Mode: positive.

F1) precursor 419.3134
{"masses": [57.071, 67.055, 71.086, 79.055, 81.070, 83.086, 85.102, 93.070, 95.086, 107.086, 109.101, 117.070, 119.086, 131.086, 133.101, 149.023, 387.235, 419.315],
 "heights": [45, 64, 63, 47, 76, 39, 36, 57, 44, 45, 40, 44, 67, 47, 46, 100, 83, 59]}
C24H44NaO4+; most likely C24H44O4 as [M+Na]+. No structure assigned. Estimated probability 0.76. RT 35.0 min.
Peaks: 57.071 C4H9+; 67.055 C5H7+; 71.086 C5H11+; 79.055 C6H7+; 81.070 C6H9+; 83.086 C6H11+; 85.102 C6H13+; 93.070 C7H9+; 95.086 C7H11+; 107.086 C8H11+; 109.101 C8H13+; 117.070 C9H9+; 119.086 C9H11+; 131.086 C10H11+; 133.101 C10H13+; 419.315 precursor

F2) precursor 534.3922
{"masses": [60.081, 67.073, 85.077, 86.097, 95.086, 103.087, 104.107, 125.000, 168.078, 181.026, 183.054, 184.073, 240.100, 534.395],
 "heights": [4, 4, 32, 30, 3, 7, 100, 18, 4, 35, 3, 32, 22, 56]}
Tentatively the lipid LPC O-20:2 (C28H56NO6P, [M+H]+). Estimated probability 0.64. RT 35.0 min.
Peaks: 60.081 C3H10N+; 86.097 C5H12N+; 104.107 C5H14NO+; 125.000 C2H6O4P+; 168.078 C5H15NO3P+; 181.026 C5H10O5P+; 184.073 C5H15NO4P+; 240.100 C8H19NO5P+; 534.395 precursor

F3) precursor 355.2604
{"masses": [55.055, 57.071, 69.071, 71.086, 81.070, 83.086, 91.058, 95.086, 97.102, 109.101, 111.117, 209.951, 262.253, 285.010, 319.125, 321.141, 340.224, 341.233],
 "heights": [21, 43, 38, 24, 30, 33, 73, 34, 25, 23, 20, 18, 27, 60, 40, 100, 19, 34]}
Fragments with one fitting formula: 111.117 C8H15+, 109.101 C8H13+, 97.102 C7H13+, 95.086 C7H11+, 83.086 C6H11+, 81.070 C6H9+, 71.086 C5H11+, 69.071 C5H9+, 55.055 C4H7+. RT 35.0 min.

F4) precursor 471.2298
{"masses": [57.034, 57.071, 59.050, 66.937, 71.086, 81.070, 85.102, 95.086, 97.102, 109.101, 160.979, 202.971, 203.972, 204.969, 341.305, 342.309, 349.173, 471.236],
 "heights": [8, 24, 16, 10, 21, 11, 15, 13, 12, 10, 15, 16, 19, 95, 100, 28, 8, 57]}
Fragments with one fitting formula: 109.101 C8H13+, 97.102 C7H13+, 95.086 C7H11+, 85.102 C6H13+, 81.070 C6H9+, 71.086 C5H11+, 59.050 C3H7O+, 57.034 C3H5O+. RT 35.0 min.

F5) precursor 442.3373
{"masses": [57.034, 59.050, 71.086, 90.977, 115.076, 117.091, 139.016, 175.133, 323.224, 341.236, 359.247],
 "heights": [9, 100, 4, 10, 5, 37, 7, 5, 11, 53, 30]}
[M+NH4]+ of C21H44O8; probably PPG (7), CC(O)COC(C)COC(C)COC(C)COC(C)COC(C)COC(C)CO or a near isomer. Class: Organooxygen compounds. Estimated probability 0.88. RT 35.1 min.
Ranked candidates for C21H44O8 [M+NH4]+: PPG (7), CC(O)COC(C)COC(C)COC(C)COC(C)COC(C)COC(C)CO (0.32); CC(O)COCC(C)OCC(C)OCC(C)OCC(C)OCC(C)OCC(C)O (0.06); other (0.62)
Peaks: 57.034 C3H5O+; 59.050 C3H7O+; 71.086 C5H11+; 115.076 C6H11O2+; 117.091 C6H13O2+; 175.133 C9H19O3+

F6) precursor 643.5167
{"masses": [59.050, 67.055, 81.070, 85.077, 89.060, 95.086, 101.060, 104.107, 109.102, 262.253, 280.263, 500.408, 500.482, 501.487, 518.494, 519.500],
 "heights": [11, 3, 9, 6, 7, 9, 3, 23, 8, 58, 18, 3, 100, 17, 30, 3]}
Ion formula C36H72N2O5P+; adduct and structure open. RT 35.1 min.

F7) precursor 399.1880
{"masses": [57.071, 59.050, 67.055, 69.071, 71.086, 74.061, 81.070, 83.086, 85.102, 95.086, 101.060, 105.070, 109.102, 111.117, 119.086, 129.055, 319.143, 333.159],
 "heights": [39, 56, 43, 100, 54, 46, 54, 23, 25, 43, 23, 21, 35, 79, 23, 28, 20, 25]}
Fragments with one fitting formula: 129.055 C6H9O3+, 119.086 C9H11+, 111.117 C8H15+, 109.102 C8H13+, 105.070 C8H9+, 101.060 C5H9O2+, 95.086 C7H11+, 85.102 C6H13+, 83.086 C6H11+, 81.070 C6H9+, 74.061 C3H8NO+, 71.086 C5H11+, 69.071 C5H9+, 67.055 C5H7+. RT 35.1 min.

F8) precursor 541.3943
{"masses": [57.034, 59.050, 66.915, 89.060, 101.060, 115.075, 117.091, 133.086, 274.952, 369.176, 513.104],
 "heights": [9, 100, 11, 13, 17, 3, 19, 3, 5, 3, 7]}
[M+H]+ of C27H56O10; probably PPG (9), CC(O)COC(C)COC(C)COC(C)COC(C)COC(C)COC(C)COC(C)COC(C)CO or a near isomer. Class: Organooxygen compounds. Estimated probability 0.75. RT 35.1 min.
Ranked candidates for C27H56O10 [M+H]+: PPG (9), CC(O)COC(C)COC(C)COC(C)COC(C)COC(C)COC(C)COC(C)COC(C)CO (0.36); other (0.64)
Peaks: 57.034 C3H5O+; 59.050 C3H7O+; 89.060 C4H9O2+; 101.060 C5H9O2+; 117.091 C6H13O2+

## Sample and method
Sample origin: Bathymodiolus puteoserpentis
MS platform: Q Exactive
Preparation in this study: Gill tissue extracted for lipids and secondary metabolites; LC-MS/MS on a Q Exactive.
Material: gill tissue
Project: Bathymodiolus comp
Repository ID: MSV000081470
